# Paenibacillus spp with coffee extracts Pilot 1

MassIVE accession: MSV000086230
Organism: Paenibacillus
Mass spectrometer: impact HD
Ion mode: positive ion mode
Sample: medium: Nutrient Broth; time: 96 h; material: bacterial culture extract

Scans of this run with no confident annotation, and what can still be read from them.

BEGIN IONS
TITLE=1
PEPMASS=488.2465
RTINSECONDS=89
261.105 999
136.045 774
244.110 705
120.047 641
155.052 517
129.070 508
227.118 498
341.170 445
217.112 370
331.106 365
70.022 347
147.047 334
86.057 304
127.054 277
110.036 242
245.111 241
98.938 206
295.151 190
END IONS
By mass alone: 127.054 C10H7+.

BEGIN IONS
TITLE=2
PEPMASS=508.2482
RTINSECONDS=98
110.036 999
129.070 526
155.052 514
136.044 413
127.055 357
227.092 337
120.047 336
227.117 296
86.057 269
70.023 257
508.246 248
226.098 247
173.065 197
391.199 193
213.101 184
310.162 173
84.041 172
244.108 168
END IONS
By mass alone: 127.055 C10H7+. Ranked ion formulas (unconfirmed): C21H44NNaO7PS+ (score 0.12, explains 82%).

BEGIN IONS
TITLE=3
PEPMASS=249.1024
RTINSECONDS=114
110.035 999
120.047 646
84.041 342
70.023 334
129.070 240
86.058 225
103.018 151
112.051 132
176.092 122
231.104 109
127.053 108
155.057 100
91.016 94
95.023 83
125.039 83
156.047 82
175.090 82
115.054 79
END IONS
By mass alone: 127.053 C10H7+, 115.054 C9H7+.

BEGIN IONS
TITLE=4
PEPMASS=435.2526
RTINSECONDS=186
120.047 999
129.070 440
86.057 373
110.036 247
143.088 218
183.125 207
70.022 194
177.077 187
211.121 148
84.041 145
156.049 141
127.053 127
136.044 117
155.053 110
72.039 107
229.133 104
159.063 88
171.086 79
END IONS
By mass alone: 127.053 C10H7+.

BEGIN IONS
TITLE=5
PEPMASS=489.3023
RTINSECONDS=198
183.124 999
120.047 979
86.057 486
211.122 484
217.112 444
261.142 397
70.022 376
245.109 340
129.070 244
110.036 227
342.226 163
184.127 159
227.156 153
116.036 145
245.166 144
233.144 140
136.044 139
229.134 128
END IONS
Unassigned.

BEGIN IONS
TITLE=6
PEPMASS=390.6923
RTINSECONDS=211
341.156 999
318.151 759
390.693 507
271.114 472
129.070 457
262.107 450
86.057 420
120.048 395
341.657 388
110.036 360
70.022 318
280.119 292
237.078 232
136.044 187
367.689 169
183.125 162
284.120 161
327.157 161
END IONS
Not annotated.

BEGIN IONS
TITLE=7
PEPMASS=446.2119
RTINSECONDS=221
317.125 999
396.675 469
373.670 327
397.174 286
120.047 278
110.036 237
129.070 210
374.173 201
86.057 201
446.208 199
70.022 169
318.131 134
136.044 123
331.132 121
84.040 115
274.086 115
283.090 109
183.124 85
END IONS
Unknown.

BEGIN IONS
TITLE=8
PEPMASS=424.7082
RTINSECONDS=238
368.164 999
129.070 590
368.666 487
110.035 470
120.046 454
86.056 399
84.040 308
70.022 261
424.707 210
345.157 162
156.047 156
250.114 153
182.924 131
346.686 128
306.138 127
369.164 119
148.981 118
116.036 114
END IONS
Unassigned.
